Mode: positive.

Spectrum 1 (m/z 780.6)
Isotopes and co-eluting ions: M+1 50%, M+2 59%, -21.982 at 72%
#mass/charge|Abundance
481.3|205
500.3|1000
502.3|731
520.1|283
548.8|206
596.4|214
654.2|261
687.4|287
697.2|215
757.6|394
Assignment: Ion formula probably C42H80NNaO8P+. RT = 35.3 min CE 35.

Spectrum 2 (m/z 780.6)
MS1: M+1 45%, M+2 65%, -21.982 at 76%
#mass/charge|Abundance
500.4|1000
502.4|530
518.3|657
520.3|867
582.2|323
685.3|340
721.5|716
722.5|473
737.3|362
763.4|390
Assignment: Ion formula probably C42H80NNaO8P+. Another ion of the same compound would help confirm this. RT = 35.4 min CE 35.

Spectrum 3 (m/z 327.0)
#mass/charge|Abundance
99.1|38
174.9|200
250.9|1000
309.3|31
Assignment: Reads as inorganic or metal-containing ion. Confidence 0.65. RT = 36.2 min CE 35.

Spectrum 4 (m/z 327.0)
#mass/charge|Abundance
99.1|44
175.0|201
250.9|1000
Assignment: Reads as inorganic or metal-containing ion. Confidence 0.65. RT = 36.2 min CE 35.

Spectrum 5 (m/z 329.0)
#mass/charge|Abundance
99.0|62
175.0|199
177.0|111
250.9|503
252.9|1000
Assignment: Reads as inorganic or metal-containing ion. A better scan would help confirm this. Confidence 0.78. RT = 36.2 min CE 35.

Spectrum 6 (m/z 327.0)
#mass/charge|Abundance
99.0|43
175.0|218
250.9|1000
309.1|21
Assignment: Reads as inorganic or metal-containing ion. A better scan would help confirm this. Confidence 0.78. RT = 36.2 min CE 35.

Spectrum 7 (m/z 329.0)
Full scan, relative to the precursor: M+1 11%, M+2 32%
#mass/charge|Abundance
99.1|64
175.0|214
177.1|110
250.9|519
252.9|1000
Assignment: Reads as inorganic or metal-containing ion. A better scan would help confirm this. Confidence 0.78. RT = 36.3 min CE 35.

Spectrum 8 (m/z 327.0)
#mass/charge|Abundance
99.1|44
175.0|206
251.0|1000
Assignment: Reads as inorganic or metal-containing ion. A better scan would help confirm this. Confidence 0.78. RT = 36.3 min CE 35.

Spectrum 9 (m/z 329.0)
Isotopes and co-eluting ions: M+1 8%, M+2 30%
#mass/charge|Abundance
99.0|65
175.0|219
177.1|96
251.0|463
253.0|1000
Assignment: Reads as inorganic or metal-containing ion. A better scan would help confirm this. Confidence 0.78. RT = 36.3 min CE 35.

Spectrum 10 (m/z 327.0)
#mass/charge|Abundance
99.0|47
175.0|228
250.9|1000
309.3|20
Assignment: Reads as inorganic or metal-containing ion. A better scan would help confirm this. Confidence 0.78. RT = 36.3 min CE 35.

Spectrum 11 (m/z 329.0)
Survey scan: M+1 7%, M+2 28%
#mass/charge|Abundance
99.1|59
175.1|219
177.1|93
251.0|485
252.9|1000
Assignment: Reads as inorganic or metal-containing ion. A better scan would help confirm this. Confidence 0.78. RT = 36.3 min CE 35.

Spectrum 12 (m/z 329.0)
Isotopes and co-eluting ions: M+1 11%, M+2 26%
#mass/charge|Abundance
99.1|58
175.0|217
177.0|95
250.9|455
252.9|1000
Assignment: Reads as inorganic or metal-containing ion. A better scan would help confirm this. Confidence 0.78. RT = 36.3 min CE 35.

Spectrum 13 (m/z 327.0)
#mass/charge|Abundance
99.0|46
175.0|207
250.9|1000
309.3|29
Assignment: Reads as inorganic or metal-containing ion. A better scan would help confirm this. Confidence 0.78. RT = 36.3 min CE 35.

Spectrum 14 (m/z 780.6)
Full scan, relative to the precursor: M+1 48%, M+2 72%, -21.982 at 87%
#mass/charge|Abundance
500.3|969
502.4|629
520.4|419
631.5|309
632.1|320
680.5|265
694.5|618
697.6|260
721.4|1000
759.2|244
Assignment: Ion formula probably C42H80NNaO8P+. Another ion of the same compound would help confirm this. RT = 36.4 min CE 35.

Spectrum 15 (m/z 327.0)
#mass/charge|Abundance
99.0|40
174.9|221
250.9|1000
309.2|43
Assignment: Reads as inorganic or metal-containing ion. Confidence 0.65. RT = 36.4 min CE 35.

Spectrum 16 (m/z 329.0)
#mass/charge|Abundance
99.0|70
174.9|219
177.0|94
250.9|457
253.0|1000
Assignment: Reads as inorganic or metal-containing ion. Confidence 0.65. RT = 36.4 min CE 35.

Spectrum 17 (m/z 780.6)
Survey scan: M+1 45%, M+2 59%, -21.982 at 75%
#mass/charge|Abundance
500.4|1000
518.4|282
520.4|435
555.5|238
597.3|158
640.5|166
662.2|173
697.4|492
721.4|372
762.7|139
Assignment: Ion formula probably C42H80NNaO8P+. Another ion of the same compound would help confirm this. RT = 36.4 min CE 35.

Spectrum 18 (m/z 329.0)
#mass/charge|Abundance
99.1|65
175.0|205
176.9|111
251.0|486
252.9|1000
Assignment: Reads as inorganic or metal-containing ion. Confidence 0.80. RT = 36.4 min CE 35.

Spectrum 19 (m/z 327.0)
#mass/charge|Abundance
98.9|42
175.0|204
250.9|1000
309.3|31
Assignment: Reads as inorganic or metal-containing ion. Confidence 0.65. RT = 36.4 min CE 35.

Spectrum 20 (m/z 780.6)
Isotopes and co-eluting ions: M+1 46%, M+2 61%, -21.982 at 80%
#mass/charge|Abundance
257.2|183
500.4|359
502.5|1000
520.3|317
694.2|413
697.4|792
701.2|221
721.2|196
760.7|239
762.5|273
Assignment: Ion formula probably C42H80NNaO8P+. Another ion of the same compound would help confirm this. RT = 36.4 min CE 35.

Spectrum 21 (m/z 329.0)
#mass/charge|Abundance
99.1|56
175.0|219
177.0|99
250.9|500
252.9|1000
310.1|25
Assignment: Reads as inorganic or metal-containing ion. Confidence 0.80. RT = 36.4 min CE 35.

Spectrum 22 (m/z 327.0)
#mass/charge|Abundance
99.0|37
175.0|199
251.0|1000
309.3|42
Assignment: Reads as inorganic or metal-containing ion. Confidence 0.65. RT = 36.4 min CE 35.

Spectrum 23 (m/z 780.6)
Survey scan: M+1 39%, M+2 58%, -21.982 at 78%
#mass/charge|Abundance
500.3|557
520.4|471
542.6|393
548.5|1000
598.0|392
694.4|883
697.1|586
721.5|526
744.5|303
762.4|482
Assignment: Ion formula probably C42H80NNaO8P+. Another ion of the same compound would help confirm this. RT = 36.5 min CE 35.

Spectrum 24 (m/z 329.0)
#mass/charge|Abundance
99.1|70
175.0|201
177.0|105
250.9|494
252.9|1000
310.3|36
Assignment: Reads as inorganic or metal-containing ion. Confidence 0.65. RT = 36.5 min CE 35.

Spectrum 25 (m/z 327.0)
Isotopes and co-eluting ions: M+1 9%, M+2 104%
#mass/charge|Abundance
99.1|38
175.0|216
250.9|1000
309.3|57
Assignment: Reads as inorganic or metal-containing ion. Confidence 0.80. RT = 36.5 min CE 35.

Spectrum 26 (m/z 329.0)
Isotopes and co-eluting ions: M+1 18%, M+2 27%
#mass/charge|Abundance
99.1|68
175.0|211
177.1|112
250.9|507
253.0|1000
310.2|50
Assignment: Reads as inorganic or metal-containing ion. A better scan would help confirm this. Confidence 0.78. RT = 36.5 min CE 35.

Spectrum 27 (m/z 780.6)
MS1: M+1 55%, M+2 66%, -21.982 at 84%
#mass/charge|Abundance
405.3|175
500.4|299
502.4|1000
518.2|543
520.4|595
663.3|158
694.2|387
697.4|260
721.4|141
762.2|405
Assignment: Ion formula probably C42H80NNaO8P+. RT = 36.5 min CE 35.

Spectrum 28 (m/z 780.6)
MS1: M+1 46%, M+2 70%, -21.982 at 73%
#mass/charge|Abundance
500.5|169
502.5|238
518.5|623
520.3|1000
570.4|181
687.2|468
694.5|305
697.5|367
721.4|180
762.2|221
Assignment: Ion formula probably C42H80NNaO8P+. Another ion of the same compound would help confirm this. RT = 36.6 min CE 35.

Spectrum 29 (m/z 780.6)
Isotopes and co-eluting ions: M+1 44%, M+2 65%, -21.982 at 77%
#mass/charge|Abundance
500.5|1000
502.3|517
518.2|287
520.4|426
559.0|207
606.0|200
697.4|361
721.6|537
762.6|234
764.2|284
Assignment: Ion formula probably C42H80NNaO8P+. Another ion of the same compound would help confirm this. RT = 36.6 min CE 35.

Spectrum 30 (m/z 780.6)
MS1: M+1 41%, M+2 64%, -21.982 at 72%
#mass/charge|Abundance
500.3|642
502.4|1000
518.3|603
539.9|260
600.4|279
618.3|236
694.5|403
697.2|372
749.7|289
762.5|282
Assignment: Ion formula probably C42H80NNaO8P+. Another ion of the same compound would help confirm this. RT = 36.6 min CE 35.

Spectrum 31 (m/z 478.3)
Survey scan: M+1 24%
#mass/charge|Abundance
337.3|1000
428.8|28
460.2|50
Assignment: Ion formula probably C23H45NO7P+. A better scan would help confirm this. Confidence 0.70. RT = 37.3 min CE 35.

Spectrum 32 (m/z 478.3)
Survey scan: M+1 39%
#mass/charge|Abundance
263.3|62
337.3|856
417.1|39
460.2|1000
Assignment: Ion formula probably C23H45NO7P+. A better scan would help confirm this. RT = 37.8 min CE 35.

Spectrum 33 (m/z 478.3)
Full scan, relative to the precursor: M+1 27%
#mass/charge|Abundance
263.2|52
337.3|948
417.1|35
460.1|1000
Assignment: Ion formula probably C23H45NO7P+. A better scan would help confirm this. RT = 37.8 min CE 35.

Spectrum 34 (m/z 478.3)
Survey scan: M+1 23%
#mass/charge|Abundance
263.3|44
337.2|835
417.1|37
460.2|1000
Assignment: Ion formula probably C23H45NO7P+. A better scan would help confirm this. RT = 37.8 min CE 35.

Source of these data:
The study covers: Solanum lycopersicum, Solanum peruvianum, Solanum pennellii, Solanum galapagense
MS platform: LTQ-FT (Thermo Fisher Scientific)
This injection: tissue: fruit; organism: Solanum habrochaites; cultivar: LA1777
Dataset: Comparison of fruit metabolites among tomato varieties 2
